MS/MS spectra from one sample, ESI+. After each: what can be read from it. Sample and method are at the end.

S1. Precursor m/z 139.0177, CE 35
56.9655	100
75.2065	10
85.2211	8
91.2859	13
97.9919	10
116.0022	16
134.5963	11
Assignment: Reads as calcium adduct ion (CaC4H7N2O+). This scan alone may not settle the call. Estimated probability 0.90. Retention time: 1333 s.

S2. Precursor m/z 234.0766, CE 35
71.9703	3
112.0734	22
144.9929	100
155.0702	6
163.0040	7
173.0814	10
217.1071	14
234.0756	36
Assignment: Tentatively C[N+](C)(CCO)CCCS(=O)(=O)[O-] (C7H17NO4S, [M+Na]+). Likely class: Organic sulfonic acids and derivatives. Estimated probability 0.59. Retention time: 1320 s.
Candidates for C7H17NO4S [M+Na]+, with the chance of each: C[N+](C)(CCO)CCCS(=O)(=O)[O-] 59% | none of these 41%
Peak assignments: m/z 112.0734 C4H11NNaO+ | m/z 144.9929 C3H6NaO3S+ (loss of C4H11NO) | m/z 163.0040 C3H8NaO4S+ (loss of C4H9N) | m/z 234.0756 C7H17NNaO4S+ precursor

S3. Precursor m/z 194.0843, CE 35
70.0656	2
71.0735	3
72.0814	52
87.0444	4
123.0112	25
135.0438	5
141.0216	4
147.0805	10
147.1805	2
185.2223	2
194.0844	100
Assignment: Ion formula probably C7H16NO3S+. Estimated probability 0.77. Retention time: 1320 s.
Peak assignments: m/z 70.0656 C4H8N+ | m/z 72.0814 C4H10N+ | m/z 87.0444 C4H7O2+ | m/z 123.0112 C3H7O3S+ (loss of C4H9N) | m/z 194.0844 C7H16NO3S+ precursor

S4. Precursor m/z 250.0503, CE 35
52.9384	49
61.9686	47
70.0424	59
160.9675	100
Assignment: Reads as inorganic or metal-containing ion. Estimated probability 0.65. Retention time: 1330 s.

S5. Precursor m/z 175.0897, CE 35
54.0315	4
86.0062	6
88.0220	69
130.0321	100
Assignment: Tentatively N,N-dimethylmorpholine-4-carbothioamide, CN(C)C(=S)N1CCOCC1 (C7H14N2OS, [M+H]+). Estimated probability 0.59. Retention time: 1330 s.
Candidates for C7H14N2OS [M+H]+, with the chance of each: N,N-dimethylmorpholine-4-carbothioamide, CN(C)C(=S)N1CCOCC1 59% | none of these 41%
Peak assignments: m/z 86.0062 C3H4NS+ (loss of C4H11NO) | m/z 88.0220 C3H6NS+ (loss of C4H9NO) | m/z 130.0321 C5H8NOS+ (loss of C2H7N)

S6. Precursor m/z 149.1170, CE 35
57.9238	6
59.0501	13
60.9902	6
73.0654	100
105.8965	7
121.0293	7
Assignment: Composition C7H17O3+; not identified further. Likely class: Organooxygen compounds. This scan alone may not settle the call. Estimated probability 0.96. Retention time: 1323 s.
Candidates for C7H16O3 [M+H]+, with the chance of each: 1-(1-methoxypropan-2-yloxy)propan-2-ol, COCC(C)OCC(C)O 20% | none of these 80%
Peak assignments: m/z 59.0501 C3H7O+ (loss of C4H10O2) | m/z 73.0654 C4H9O+ (loss of C3H8O2)

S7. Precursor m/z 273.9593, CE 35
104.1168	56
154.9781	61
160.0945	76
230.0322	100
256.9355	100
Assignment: Ion formula probably C5H6ClN5NaOS2+. This scan alone may not settle the call. Much of the strong signal is not assigned to this ion. Retention time: 1341 s.

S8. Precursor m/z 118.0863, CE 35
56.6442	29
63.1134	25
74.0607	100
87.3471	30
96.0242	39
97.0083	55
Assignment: Ion formula probably C5H12NO2+. This scan alone may not settle the call. Much of the strong signal is not assigned to this ion. Retention time: 1313 s.

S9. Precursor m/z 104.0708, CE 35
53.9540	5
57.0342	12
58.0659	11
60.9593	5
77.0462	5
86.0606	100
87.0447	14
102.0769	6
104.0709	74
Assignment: Tentatively 3-aminoisobutanoic acid, CC(CN)C(=O)O (C4H9NO2, [M+H]+). Estimated probability 0.61. Retention time: 1340 s.
Candidates for C4H9NO2 [M+H]+, with the chance of each: 3-aminoisobutanoic acid, CC(CN)C(=O)O 61% | none of these 39%
Peak assignments: m/z 57.0342 C3H5O+ (loss of CH5NO) | m/z 58.0659 C3H8N+ (loss of CH2O2) | m/z 86.0606 C4H8NO+ (loss of H2O) | m/z 87.0447 C4H7O2+ (loss of NH3) | m/z 104.0709 C4H10NO2+ precursor

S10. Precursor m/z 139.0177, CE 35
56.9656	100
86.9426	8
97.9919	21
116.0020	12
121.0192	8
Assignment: Reads as calcium adduct ion (CaC4H7N2O+). This scan alone may not settle the call. Estimated probability 0.90. Retention time: 1310 s.

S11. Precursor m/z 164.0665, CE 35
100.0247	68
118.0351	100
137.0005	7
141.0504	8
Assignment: Reads as magnesium adduct ion (MgC6H10N3O+). Estimated probability 0.87. Retention time: 1327 s.

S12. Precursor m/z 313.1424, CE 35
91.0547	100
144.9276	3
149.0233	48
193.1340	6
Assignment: [M+H]+ of C19H20O4; probably Benzyl butyl phthalate, CCCCOC(=O)c1ccccc1C(=O)OCc1ccccc1 or a near isomer. Likely class: Benzene and substituted derivatives. Estimated probability 0.86. Retention time: 1357 s.
Candidates for C19H20O4 [M+H]+, with the chance of each: Benzyl butyl phthalate, CCCCOC(=O)c1ccccc1C(=O)OCc1ccccc1 86% | none of these 14%
Peak assignments: m/z 91.0547 C7H7+ | m/z 149.0233 C8H5O3+

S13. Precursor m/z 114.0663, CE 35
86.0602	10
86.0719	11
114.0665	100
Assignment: Ion C4H8N3O+, likely [M+H]+ of C4H7N3O; structure open. Estimated probability 0.84. The spectrum may be mixed. Retention time: 1344 s.
Candidates, with the chance of each: Creatinine, CN1CC(=O)NC1=N as [M+H]+ 22% | Creatine, CN(CC(=O)O)C(=N)N as [M+H-H2O]+ 5% | 2-amino-3-methylimidazol-4-ol, Cn1c(O)cnc1N as [M+H]+ 3% | none of these 70%
Peak assignments: m/z 86.0719 C3H8N3+ (loss of CO) | m/z 114.0665 C4H8N3O+ precursor

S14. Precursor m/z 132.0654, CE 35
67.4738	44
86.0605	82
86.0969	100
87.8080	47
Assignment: Composition C5H10NO3+; not identified further. This scan alone may not settle the call. Much of the strong signal is not assigned to this ion. The spectrum may be mixed. Retention time: 1354 s.

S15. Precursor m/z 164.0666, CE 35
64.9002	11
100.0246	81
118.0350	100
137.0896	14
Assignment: Reads as magnesium adduct ion (MgC6H10N3O+). This scan alone may not settle the call. Estimated probability 0.85. Retention time: 1351 s.

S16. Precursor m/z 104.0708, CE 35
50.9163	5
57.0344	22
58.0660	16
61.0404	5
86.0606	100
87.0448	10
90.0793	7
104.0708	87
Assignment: Composition C4H10NO2+; not identified further. This scan alone may not settle the call. Estimated probability 0.95. Retention time: 1316 s.
Candidates, with the chance of each: HBA, CC(O)CC(N)=O as [M+H]+ 7% | 3-Aminobutanoic acid, CC(N)CC(=O)O as [M+H]+ 4% | gamma-Butyrolactone, O=C1CCCO1 as [M+NH4]+ 4% | none of these 85%
Peak assignments: m/z 57.0344 C3H5O+ (loss of CH5NO) | m/z 58.0660 C3H8N+ (loss of CH2O2) | m/z 86.0606 C4H8NO+ (loss of H2O) | m/z 87.0448 C4H7O2+ (loss of NH3) | m/z 104.0708 C4H10NO2+ precursor

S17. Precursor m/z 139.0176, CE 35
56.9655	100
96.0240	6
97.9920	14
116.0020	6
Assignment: Reads as calcium adduct ion (CaC4H7N2O+). This scan alone may not settle the call. Estimated probability 0.90. Retention time: 1361 s.

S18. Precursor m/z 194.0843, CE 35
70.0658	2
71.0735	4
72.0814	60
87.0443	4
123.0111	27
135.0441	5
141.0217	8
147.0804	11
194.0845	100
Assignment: Ion formula probably C7H16NO3S+. Estimated probability 0.77. Retention time: 1344 s.
Peak assignments: m/z 72.0814 C4H10N+ | m/z 87.0443 C4H7O2+ | m/z 123.0111 C3H7O3S+ (loss of C4H9N) | m/z 194.0845 C7H16NO3S+ precursor

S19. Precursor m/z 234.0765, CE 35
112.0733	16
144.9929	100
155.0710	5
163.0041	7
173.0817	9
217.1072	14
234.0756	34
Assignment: Tentatively C[N+](C)(CCO)CCCS(=O)(=O)[O-] (C7H17NO4S, [M+Na]+). Likely class: Organic sulfonic acids and derivatives. Estimated probability 0.59. Retention time: 1344 s.
Candidates for C7H17NO4S [M+Na]+, with the chance of each: C[N+](C)(CCO)CCCS(=O)(=O)[O-] 59% | none of these 41%
Peak assignments: m/z 112.0733 C4H11NNaO+ | m/z 144.9929 C3H6NaO3S+ (loss of C4H11NO) | m/z 163.0041 C3H8NaO4S+ (loss of C4H9N) | m/z 234.0756 C7H17NNaO4S+ precursor

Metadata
Source: Mus musculus
Mass spectrometer: Thermo Q Exactive Orbitrap
Genotype: wild type dam
Time: embryonic day 15
Health: normal pregnancy (euglycemic)
Treatment: 13C-glucose infusion of dam for 3 hours
Material: fetal brain
This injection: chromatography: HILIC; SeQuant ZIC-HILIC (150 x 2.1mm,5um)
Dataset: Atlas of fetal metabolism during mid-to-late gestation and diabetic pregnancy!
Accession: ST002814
